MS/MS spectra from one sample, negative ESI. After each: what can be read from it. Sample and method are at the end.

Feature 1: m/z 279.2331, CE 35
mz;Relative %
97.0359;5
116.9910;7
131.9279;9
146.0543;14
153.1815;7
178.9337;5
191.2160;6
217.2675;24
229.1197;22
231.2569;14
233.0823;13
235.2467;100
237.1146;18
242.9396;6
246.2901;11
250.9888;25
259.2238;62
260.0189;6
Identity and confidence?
Best ion formula, uncertain: C18H31O2-. This scan alone may not settle the call. Much of the strong signal is not assigned to this ion. Retention time: 5813 s.

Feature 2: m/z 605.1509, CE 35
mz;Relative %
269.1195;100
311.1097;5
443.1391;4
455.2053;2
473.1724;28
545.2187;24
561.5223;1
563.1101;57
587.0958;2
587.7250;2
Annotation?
Best ion formula, uncertain: C28H29O15-. This scan alone may not settle the call. Much of the strong signal is not assigned to this ion. Retention time: 5801 s.

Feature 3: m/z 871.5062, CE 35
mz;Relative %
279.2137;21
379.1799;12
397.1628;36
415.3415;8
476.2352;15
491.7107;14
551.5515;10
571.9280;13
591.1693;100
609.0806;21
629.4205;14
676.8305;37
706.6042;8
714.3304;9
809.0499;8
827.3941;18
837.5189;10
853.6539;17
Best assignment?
Best ion formula, uncertain: C45H75O16-. Another ion of the same compound would help confirm this. Much of the strong signal is not assigned to this ion. Retention time: 5814 s.

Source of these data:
Listed for the study as a whole: Petroselinum crispum, blank sample
Mass spectrometer: LTQ-FT (Thermo Fisher Scientific)
This injection: cultivar: Paramount; treatment: greenhouse grown, 15N labeled; tissue: shoot; organism: Petroselinum crispum
Data set: LC-MS analysis of parsley
